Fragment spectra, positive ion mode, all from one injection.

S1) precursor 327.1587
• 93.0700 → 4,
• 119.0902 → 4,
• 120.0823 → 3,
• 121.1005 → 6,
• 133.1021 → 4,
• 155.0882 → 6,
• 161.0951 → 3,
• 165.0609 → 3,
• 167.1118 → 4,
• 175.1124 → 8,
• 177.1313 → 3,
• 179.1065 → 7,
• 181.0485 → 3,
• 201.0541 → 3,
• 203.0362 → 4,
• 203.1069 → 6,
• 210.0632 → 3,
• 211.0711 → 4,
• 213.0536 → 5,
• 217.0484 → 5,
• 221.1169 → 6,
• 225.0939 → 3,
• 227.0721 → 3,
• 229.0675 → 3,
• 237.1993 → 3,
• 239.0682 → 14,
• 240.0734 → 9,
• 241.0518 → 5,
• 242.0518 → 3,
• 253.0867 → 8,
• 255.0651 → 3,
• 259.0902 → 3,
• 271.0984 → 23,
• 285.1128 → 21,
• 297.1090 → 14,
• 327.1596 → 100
Mass differences fit C3H6 to 285.1128. Small ions: 93.0700 C7H9+. Retention time: 2.0 min.

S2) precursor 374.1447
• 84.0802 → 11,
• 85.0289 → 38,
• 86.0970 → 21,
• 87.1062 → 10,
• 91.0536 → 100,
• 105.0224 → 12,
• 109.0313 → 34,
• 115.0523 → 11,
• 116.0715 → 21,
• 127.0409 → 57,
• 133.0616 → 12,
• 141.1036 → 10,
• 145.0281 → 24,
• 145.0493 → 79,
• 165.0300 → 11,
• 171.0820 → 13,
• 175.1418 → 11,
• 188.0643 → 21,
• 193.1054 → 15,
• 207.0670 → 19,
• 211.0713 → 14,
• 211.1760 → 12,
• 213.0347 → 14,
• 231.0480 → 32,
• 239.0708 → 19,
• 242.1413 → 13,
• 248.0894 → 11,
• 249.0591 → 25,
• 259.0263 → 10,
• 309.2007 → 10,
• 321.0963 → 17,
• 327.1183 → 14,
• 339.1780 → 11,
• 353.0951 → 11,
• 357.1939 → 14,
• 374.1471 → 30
Ion formula probably C16H24NO9+. Retention time: 2.2 min.
Peak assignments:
85.0289 C4H5O2+
91.0536 C7H7+
145.0281 C9H5O2+
145.0493 C6H9O4+
239.0708 C15H11O3+
321.0963 C16H17O7+ (2 H2O + NH3 lost)
374.1471 C16H24NO9+ (precursor)

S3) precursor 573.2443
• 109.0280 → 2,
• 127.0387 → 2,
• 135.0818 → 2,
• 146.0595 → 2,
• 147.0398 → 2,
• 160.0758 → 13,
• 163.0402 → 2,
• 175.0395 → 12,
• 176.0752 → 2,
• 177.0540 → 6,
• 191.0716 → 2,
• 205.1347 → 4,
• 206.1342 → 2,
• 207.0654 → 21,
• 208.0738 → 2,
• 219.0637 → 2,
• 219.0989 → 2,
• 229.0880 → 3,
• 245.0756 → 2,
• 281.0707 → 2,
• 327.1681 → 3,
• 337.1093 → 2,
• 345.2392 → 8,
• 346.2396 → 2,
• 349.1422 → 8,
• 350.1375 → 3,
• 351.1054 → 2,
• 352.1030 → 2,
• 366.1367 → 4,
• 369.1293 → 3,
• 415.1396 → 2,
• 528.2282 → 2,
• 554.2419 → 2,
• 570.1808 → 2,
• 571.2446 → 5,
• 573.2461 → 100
Ion formula probably C29H37N2O10+. A better scan would help confirm this. Retention time: 2.2 min.
Peak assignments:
109.0280 C6H5O2+
127.0387 C6H7O3+
146.0595 C9H8NO+
147.0398 C4H7N2O4+
160.0758 C10H10NO+
175.0395 C10H7O3+
177.0540 C10H9O3+
205.1347 C12H17N2O+
207.0654 C11H11O4+
208.0738 C11H12O4+•
229.0880 C17H11N+•
327.1681 C16H25NO6+•
350.1375 C18H22O7+•
352.1030 C16H18NO8+
369.1293 C16H21N2O8+
415.1396 C22H23O8+
573.2461 C29H37N2O10+ (precursor)

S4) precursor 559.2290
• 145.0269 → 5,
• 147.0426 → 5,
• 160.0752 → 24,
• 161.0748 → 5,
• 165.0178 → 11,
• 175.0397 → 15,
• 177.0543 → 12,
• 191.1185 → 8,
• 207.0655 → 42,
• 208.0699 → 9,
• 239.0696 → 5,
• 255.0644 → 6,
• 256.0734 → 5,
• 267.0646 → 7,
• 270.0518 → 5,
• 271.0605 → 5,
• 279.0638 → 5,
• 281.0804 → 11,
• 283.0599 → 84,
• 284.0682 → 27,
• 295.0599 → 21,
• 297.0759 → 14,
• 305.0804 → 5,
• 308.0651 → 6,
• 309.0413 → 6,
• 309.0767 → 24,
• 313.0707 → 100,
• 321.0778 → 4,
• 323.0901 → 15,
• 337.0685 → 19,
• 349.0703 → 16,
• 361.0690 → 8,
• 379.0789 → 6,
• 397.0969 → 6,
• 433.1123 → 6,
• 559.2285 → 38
C28H35N2O10+; most likely C28H34N2O10 as [M+H]+. No structure assigned. A better scan would help confirm this. Retention time: 2.2 min.
Ranked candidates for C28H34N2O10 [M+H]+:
CNCCc1c[nH]c2ccc(OC3OC(COC(=O)C=Cc4cc(OC)c(O)c(OC)c4)C(O)C(O)C3O)cc12 (in silico): 0.12
not listed: 0.88
Peak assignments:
160.0752 C10H10NO+
165.0178 C8H5O4+
175.0397 C10H7O3+
177.0543 C10H9O3+
191.1185 C11H15N2O+
207.0655 C11H11O4+
239.0696 C15H11O3+
255.0644 C15H11O4+
267.0646 C16H11O4+
271.0605 C15H11O5+
281.0804 C17H13O4+
283.0599 C16H11O5+
284.0682 C16H12O5+•
295.0599 C17H11O5+
297.0759 C17H13O5+
305.0804 C19H13O4+
309.0767 C18H13O5+
313.0707 C17H13O6+
379.0789 C16H15N2O9+
433.1123 C21H21O10+
559.2285 C28H35N2O10+ (precursor)

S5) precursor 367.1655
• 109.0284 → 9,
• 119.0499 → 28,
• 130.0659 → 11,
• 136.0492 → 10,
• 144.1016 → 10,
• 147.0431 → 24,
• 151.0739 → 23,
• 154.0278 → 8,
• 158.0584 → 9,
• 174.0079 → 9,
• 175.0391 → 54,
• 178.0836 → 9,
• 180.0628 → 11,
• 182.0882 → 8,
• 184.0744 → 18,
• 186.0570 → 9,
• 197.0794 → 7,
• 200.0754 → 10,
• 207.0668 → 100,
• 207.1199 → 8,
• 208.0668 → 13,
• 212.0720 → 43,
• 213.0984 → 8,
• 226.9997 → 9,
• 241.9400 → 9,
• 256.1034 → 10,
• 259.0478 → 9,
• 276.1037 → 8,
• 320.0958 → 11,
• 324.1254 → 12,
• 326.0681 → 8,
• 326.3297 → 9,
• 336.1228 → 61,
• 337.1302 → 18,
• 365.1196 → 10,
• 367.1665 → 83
C21H23N2O4+; most likely C21H22N2O4 as [M+H]+. No structure assigned. Retention time: 2.2 min.

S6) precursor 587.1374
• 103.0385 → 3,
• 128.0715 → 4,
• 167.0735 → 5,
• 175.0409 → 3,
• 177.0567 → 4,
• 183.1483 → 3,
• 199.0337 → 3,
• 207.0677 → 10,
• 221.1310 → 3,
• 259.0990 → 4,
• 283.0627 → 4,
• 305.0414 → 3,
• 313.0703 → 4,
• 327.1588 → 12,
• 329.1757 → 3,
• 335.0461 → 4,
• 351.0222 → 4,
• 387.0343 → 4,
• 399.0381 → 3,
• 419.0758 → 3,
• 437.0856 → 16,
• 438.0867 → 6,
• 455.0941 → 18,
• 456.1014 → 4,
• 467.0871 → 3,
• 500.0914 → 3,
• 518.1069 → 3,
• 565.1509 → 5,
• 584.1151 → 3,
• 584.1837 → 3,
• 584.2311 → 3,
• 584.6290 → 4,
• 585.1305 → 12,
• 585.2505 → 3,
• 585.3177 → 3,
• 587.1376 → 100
[M+Na]+ of C26H28O14; a weak lead is Isovitexin 2''-O-arabinoside, O=c1cc(-c2ccc(O)cc2)oc2cc(O)c(C3OC(CO)C(O)C(O)C3OC3OCC(O)C(O)C3O)c(O)c12 or something close to it. Retention time: 2.2 min.

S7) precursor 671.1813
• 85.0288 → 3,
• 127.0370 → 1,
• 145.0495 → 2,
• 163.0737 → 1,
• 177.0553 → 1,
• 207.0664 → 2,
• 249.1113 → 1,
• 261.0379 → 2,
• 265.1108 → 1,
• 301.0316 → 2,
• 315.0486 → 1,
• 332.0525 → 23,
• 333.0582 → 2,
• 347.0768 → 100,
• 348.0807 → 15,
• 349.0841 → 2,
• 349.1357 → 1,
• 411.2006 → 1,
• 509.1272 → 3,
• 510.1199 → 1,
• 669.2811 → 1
C29H35O18+; most likely C29H34O18 as [M+H]+. No structure assigned. Likely class: Flavonoids. Retention time: 2.2 min.
Ranked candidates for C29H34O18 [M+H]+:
COc1cc(-c2oc3cc(O)c(OC)c(O)c3c(=O)c2OC2OC(COC3OC(CO)C(O)C(O)C3O)C(O)C(O)C2O)ccc1O: 0.08
Limocitrin 3-O-sophoroside, COc1cc(-c2oc3c(OC)c(O)cc(O)c3c(=O)c2OC2OC(CO)C(O)C(O)C2OC2OC(CO)C(O)C(O)C2O)ccc1O: 0.03
COc1cc(-c2oc3c(OC)c(O)cc(O)c3c(=O)c2OC2OC(COC3OC(CO)C(O)C(O)C3O)C(O)C(O)C2O)ccc1O (in silico): 0.03
not listed: 0.86
Peak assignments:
332.0525 C16H12O8+•
347.0768 C17H15O8+

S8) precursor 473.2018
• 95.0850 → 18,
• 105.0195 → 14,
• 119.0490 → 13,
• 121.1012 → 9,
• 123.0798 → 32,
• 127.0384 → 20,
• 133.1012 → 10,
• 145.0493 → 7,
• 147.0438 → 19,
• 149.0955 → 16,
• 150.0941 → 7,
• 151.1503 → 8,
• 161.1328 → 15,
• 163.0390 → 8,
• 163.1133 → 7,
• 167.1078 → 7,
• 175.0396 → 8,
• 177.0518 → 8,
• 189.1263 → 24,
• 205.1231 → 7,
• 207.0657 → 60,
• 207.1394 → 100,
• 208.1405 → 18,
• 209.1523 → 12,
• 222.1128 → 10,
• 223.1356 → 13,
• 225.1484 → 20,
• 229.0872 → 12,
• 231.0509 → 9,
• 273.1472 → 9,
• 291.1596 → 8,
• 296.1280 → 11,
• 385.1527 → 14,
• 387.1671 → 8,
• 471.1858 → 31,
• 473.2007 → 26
Ion formula probably C22H33O11+. Retention time: 2.3 min.

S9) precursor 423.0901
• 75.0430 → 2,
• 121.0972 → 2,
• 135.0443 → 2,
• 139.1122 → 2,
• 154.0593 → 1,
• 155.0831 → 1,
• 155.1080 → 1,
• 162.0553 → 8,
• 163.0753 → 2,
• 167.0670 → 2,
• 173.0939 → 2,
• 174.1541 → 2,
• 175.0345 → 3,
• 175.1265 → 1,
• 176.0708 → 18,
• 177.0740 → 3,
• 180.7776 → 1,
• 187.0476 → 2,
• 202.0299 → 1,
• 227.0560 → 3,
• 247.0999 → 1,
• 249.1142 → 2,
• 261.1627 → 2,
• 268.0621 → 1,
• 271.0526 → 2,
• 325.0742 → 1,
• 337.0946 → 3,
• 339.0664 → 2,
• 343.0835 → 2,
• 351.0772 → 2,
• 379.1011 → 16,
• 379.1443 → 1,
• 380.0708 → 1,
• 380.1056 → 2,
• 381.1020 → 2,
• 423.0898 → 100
Ion formula probably C17H20NaO11+. A better scan would help confirm this. Retention time: 2.3 min.

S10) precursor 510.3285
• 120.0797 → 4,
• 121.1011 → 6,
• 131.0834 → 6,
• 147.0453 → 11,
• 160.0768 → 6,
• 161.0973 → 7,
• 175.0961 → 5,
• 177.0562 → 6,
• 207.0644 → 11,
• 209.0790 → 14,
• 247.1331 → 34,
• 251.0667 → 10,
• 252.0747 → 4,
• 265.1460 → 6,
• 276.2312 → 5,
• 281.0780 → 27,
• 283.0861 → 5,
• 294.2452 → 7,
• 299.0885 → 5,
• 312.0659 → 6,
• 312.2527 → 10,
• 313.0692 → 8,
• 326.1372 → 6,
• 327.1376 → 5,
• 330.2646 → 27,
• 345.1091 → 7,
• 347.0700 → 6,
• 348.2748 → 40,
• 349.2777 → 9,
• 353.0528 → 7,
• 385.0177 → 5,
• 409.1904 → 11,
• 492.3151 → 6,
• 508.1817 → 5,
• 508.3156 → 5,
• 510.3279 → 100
Ion formula probably C24H48NO10+. Retention time: 2.3 min.

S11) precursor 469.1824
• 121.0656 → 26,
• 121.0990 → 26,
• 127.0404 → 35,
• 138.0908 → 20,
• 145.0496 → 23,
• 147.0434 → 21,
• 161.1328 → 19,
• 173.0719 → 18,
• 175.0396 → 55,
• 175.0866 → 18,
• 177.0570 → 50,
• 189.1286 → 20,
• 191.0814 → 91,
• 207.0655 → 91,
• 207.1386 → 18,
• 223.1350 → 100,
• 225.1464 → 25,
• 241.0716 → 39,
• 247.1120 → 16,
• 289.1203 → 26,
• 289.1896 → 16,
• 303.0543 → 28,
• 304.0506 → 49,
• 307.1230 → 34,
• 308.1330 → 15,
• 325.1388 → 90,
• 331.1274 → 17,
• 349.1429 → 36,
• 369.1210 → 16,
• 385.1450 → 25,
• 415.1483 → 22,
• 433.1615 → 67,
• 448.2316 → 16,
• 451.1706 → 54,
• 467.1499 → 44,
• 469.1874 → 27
Mass differences fit H2O to 451.1706, 2 H2O to 433.1615. Small ions: 161.1328 C12H17+, 145.0496 C6H9O4+. Retention time: 2.4 min.

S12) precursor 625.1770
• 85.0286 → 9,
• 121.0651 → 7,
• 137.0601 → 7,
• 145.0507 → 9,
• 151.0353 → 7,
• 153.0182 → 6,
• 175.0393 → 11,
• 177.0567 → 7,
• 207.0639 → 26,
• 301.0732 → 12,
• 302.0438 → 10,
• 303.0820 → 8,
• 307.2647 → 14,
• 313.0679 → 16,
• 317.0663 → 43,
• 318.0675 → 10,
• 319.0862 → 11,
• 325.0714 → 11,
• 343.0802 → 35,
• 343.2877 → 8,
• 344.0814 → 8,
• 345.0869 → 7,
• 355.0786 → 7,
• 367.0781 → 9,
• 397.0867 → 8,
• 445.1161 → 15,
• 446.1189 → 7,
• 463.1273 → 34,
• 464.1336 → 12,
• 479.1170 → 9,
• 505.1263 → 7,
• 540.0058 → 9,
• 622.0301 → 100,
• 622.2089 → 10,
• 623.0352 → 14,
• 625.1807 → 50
Composition C28H33O16+; not identified further. Retention time: 2.4 min.

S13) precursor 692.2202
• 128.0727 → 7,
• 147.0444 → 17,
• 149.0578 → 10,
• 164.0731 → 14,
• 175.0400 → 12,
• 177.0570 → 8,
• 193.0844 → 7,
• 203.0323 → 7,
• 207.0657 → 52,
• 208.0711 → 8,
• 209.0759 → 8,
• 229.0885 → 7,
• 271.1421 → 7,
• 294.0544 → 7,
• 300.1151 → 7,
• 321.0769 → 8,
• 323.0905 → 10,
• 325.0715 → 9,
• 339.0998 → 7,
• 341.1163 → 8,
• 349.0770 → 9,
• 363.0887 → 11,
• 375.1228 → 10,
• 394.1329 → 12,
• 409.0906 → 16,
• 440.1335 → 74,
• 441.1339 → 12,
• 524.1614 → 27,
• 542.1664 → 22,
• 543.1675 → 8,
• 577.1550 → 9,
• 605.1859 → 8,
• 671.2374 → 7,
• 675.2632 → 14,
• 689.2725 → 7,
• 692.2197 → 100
Ion formula probably C32H38NO16+. Retention time: 2.5 min.
Peak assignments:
147.0444 C9H7O2+
175.0400 C10H7O3+
177.0570 C13H7N+•
207.0657 C11H11O4+
321.0769 C19H13O5+
323.0905 C19H15O5+
325.0715 C18H13O6+
341.1163 C23H17O3+
349.0770 C13H17O11+
363.0887 C24H13NO3+•
375.1228 C23H19O5+
409.0906 C22H17O8+
440.1335 C23H22NO8+
524.1614 C20H30NO15+
542.1664 C27H28NO11+
577.1550 C27H29O14+
605.1859 C29H33O14+ (C3H5NO2 lost)
692.2197 C32H38NO16+ (precursor)

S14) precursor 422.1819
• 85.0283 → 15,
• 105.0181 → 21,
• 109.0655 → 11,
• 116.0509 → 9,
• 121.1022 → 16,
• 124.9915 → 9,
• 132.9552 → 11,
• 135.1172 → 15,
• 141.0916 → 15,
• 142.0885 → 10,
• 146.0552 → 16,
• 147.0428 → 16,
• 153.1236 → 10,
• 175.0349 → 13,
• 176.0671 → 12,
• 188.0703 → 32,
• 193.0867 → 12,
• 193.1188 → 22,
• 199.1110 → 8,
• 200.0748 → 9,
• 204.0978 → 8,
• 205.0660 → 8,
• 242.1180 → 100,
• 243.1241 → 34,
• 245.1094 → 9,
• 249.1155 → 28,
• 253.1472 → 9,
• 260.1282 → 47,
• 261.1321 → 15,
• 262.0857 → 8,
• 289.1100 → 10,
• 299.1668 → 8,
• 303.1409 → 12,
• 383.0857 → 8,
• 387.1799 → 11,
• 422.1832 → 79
Ion formula probably C21H28NO8+. Retention time: 2.5 min.
Peak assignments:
85.0283 C4H5O2+
105.0181 C3H5O4+
109.0655 C7H9O+
121.1022 C9H13+
135.1172 C10H15+
141.0916 C8H13O2+
188.0703 C11H10NO2+
193.0867 C11H13O3+
199.1110 C14H15O+
242.1180 C15H16NO2+
260.1282 C15H18NO3+
422.1832 C21H28NO8+ (precursor)

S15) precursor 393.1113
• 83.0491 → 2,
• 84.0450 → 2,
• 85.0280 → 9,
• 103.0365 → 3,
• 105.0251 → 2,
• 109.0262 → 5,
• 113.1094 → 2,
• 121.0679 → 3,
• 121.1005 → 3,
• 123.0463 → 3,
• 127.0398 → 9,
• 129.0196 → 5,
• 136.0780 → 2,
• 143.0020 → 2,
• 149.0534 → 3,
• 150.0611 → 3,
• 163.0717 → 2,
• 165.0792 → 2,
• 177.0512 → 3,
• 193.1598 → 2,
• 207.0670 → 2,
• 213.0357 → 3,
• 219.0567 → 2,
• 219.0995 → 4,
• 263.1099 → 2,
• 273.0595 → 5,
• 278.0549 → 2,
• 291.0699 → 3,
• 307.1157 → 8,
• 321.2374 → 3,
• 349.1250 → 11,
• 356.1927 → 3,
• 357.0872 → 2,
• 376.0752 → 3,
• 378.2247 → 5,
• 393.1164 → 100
Small ions: 85.0280 C4H5O2+, 84.0450 C4H6NO+, 83.0491 C5H7O+. Retention time: 2.5 min.

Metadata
Sample origin: Citrus sinensis
Acquired on: maXis 4G
Preparation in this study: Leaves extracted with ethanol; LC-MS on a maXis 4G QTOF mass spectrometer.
Extract: ethanol
Method: maXis 4G LC-MS
Material: leaf
Dataset: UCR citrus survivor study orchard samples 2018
